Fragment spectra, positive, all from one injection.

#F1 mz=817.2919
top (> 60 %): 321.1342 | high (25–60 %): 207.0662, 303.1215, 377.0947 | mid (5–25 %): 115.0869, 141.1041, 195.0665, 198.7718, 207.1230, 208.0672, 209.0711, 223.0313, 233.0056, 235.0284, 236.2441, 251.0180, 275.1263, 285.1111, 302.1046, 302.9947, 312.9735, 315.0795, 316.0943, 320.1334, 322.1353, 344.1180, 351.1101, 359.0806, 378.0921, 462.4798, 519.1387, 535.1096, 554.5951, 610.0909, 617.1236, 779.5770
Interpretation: Ion formula probably C40H49O18+. Retention 205 s.

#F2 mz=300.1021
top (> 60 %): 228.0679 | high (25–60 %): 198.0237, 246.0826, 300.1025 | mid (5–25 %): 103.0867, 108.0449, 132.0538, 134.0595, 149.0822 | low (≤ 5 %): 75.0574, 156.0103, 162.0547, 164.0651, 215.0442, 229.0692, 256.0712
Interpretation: By mass alone: 103.0867 C4H11N2O+. Retention 111 s.

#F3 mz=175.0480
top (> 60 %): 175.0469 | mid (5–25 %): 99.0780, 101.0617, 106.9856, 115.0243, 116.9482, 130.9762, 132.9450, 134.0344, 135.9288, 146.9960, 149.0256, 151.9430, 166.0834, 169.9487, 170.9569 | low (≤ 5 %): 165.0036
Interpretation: Ion formula probably C7H8N2NaO2+. This ion alone may not settle the call. Retention 47 s.

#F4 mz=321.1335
top (> 60 %): 207.0656 [C11H11O4+] | high (25–60 %): 159.0430 [C10H7O2+], 303.1238, 321.1321 [C17H21O6+ precursor] | mid (5–25 %): 177.0552 [C10H9O3+], 195.0615, 208.0717, 275.1287, 301.1048, 304.1240, 319.1185 | low (≤ 5 %): 91.0545, 141.0508, 170.0537, 177.0107, 202.9796, 214.9879, 215.1517, 221.0424, 227.1102, 254.0835, 255.1045
Interpretation: [M+H]+ of C17H20O6; probably mycophenolic acid, COc1c(C)c2c(c(O)c1CC=C(C)CCC(=O)O)C(=O)OC2 or a near isomer. This scan alone may not settle the call. Retention 162 s.
Chance of each structure for C17H20O6 [M+H]+: mycophenolic acid, COc1c(C)c2c(c(O)c1CC=C(C)CCC(=O)O)C(=O)OC2, p=0.24; COc1c(C)c2c(c(O)c1CCC(C)=CCC(=O)O)C(=O)OC2, p=0.12; COc1c(C)c2c(c(O)c1CCC1(C)CCC(=O)O1)C(=O)OC2, p=0.10; COc1c(C)c2c(c(O)c1CCC=CCCC(=O)O)C(=O)OC2, p=0.09; COc1c(C)c2c(c(O)c1CC=C(C)CCC(=O)O)CC(=O)O2, p=0.09; none of these, p=0.36

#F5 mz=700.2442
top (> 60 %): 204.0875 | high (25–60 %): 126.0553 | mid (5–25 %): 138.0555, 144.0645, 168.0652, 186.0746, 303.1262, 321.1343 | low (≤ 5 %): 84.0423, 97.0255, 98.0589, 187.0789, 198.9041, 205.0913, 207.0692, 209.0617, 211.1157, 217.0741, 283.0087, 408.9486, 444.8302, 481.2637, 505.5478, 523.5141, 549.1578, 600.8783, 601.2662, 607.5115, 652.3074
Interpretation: By mass alone: 168.0652 C8H10NO3+, 126.0553 C6H8NO2+. Retention 199 s.

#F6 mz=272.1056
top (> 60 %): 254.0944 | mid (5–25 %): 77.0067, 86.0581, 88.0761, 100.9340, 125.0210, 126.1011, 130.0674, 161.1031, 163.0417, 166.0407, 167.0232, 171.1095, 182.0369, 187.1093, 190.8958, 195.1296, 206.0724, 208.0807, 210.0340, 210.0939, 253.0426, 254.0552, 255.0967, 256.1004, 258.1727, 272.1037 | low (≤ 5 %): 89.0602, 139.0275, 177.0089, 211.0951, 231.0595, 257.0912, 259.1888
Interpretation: Precursor loses H2O to 254.0944. By mass alone: 88.0761 C4H10NO+. Retention 135 s.

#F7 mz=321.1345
top (> 60 %): 207.0648 [C11H11O4+] | high (25–60 %): 259.0857, 321.1339 [C17H21O6+ precursor] | mid (5–25 %): 77.0502, 84.0659, 99.9878, 102.0910, 109.1008 [C8H13+], 116.9179, 131.1037, 137.1007, 149.0573, 149.0988, 159.0449, 174.9552, 177.0519, 178.9422, 185.1041, 187.1573, 195.0644 [C10H11O4+], 200.1076, 208.0682, 212.9573, 219.1367 [C14H19O2+], 234.9679, 247.0887, 260.0950, 261.0854, 261.1145, 275.1312, 284.9166, 285.0995, 303.1170, 307.9226, 311.0695, 319.2225
Interpretation: Tentatively mycophenolic acid, COc1c(C)c2c(c(O)c1CC=C(C)CCC(=O)O)C(=O)OC2 or a related isomer (C17H20O6, [M+H]+). This scan alone may not settle the call. Retention 240 s.
Chance of each structure for C17H20O6 [M+H]+: mycophenolic acid, COc1c(C)c2c(c(O)c1CC=C(C)CCC(=O)O)C(=O)OC2, p=0.29; COc1c(C)c2c(c(O)c1CCC1(C)CCC(=O)O1)C(=O)OC2, p=0.07; COc1c(C)c2c(c(O)c1CC=CCC(C)C(=O)O)C(=O)OC2, p=0.07; COc1c(C)c2c(c(O)c1CCC(C)=CCC(=O)O)C(=O)OC2, p=0.06; COc1c(C)c2c(c(O)c1CC=CCCCC(=O)O)C(=O)OC2, p=0.06; none of these, p=0.45

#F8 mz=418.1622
top (> 60 %): 168.0577 [C9H11ClN+], 418.1641 [C19H29ClNO7+ precursor] | high (25–60 %): 170.0543 | mid (5–25 %): 115.0504, 116.0623 [C9H8+•], 151.0311 [C9H8Cl+], 169.0564, 186.0684 [C9H13ClNO+], 362.1027, 364.1093 | low (≤ 5 %): 86.0965, 103.0358, 132.0991, 158.0427, 170.0236, 180.0462, 189.0506, 221.0826, 241.0122, 244.1273, 249.0488, 268.0562, 291.0857, 305.9279, 323.9802, 328.0715, 344.0849, 352.1787, 358.0343, 368.9355
Interpretation: Tentatively CC(NC(C)(C)C)C(OC1OC(C(=O)O)C(O)C(O)C1O)c1cccc(Cl)c1 or a related isomer (C19H28ClNO7, [M+H]+). Retention 155 s.
Chance of each structure for C19H28ClNO7 [M+H]+: CC(NC(C)(C)C)C(OC1OC(C(=O)O)C(O)C(O)C1O)c1cccc(Cl)c1, p=0.51; CC(C(O)c1cccc(Cl)c1)N(C1OC(C(=O)O)C(O)C(O)C1O)C(C)(C)C, p=0.05; none of these, p=0.44

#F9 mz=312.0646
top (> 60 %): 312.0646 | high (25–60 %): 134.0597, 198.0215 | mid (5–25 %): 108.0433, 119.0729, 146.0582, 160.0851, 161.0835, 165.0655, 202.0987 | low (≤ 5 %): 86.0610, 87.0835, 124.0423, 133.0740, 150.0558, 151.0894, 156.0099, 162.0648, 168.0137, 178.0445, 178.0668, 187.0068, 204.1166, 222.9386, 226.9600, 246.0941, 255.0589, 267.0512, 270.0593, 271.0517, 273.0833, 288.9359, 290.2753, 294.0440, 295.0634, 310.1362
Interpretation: C12H14N3O5S+; most likely C12H13N3O5S as [M+H]+. No structure assigned. Retention 132 s.

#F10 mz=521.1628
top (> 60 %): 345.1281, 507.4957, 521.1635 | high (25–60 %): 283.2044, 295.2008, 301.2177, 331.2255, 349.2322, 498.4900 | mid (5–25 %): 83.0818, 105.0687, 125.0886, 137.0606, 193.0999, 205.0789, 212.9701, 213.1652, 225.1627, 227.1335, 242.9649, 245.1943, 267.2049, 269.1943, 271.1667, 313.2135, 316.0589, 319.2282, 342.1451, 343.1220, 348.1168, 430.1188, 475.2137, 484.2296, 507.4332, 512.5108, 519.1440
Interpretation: Ion formula probably C23H30NaO12+. This scan alone may not settle the call. Retention 221 s.

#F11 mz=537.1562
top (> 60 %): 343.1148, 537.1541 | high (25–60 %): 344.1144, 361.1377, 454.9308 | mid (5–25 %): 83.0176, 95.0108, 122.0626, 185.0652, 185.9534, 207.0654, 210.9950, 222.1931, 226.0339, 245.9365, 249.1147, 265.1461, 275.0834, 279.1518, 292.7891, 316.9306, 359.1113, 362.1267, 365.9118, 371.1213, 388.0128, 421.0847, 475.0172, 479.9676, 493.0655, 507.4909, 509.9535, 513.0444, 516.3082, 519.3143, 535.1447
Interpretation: Ion formula probably C23H30NaO13+. This scan alone may not settle the call. Retention 163 s.

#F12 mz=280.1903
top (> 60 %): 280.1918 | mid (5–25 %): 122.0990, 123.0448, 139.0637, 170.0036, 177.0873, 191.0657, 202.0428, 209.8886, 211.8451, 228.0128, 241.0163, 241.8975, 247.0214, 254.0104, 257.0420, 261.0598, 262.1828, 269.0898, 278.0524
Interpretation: Ion formula C16H26NO3+; adduct and structure open. This scan alone may not settle the call. Retention 111 s.

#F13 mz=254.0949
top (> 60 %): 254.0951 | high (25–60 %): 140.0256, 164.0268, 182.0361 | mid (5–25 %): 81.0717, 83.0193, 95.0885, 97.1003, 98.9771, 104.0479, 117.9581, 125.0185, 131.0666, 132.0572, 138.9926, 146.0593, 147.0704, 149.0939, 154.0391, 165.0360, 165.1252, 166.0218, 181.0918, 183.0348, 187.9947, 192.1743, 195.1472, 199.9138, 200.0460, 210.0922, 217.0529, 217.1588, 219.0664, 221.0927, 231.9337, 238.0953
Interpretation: Ion formula probably C13H17ClNO2+. This ion alone may not settle the call. Retention 200 s.

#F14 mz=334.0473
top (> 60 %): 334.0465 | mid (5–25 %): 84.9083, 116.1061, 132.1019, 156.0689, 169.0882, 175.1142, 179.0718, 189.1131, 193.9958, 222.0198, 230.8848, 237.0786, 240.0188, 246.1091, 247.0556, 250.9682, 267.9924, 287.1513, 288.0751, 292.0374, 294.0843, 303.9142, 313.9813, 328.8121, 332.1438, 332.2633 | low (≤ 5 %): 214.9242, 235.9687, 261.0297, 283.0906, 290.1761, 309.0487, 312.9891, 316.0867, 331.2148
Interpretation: Ion formula C12H13N3NaO5S+; adduct and structure open. This ion alone may not settle the call. Retention 134 s.

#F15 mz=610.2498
top (> 60 %): 114.0908 [C6H12NO+], 434.2180 [C23H32NO7+] | mid (5–25 %): 84.0803 [C5H10N+], 115.0919, 131.0577, 137.0583, 159.0419, 195.0626, 207.0640 [C11H11O4+], 285.1038, 303.1259, 322.9210, 410.2346, 435.2227, 610.2572 | low (≤ 5 %): 133.0952, 164.8612, 167.0959, 174.9728, 180.0847, 196.0742, 202.0950, 241.1092, 245.0943, 258.0027, 286.1111, 315.1274, 349.1425, 353.2225, 401.4371, 403.0462, 431.2803, 436.1898, 448.0923, 520.0026, 521.0966
Interpretation: Ion formula probably C29H40NO13+. Retention 173 s.

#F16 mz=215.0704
top (> 60 %): 137.0226 [C7H5O3+], 215.0713 [C13H11O3+ precursor] | high (25–60 %): 105.0346 | mid (5–25 %): 95.0864, 113.9671, 131.9269, 136.0732, 137.0011, 144.9791, 148.0815, 149.9433, 162.0104, 162.0777, 169.1281, 171.8499, 172.9090, 172.9585, 211.0142 | low (≤ 5 %): 161.9644
Interpretation: C13H11O3+; most likely C13H10O3 as [M+H]+. No structure assigned. Retention 169 s.
Chance of each structure for C13H10O3 [M+H]+: 2,4-Dihydroxybenzophenone, O=C(c1ccccc1)c1ccc(O)cc1O, p=0.33; none of these, p=0.67

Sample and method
Species: Homo sapiens
Mass spectrometer: maXis 4G
Preparation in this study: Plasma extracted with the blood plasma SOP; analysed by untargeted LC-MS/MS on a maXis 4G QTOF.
Clinical group: liver cirrhosis
Material: blood plasma
Title: Nobel twin study blood plasma
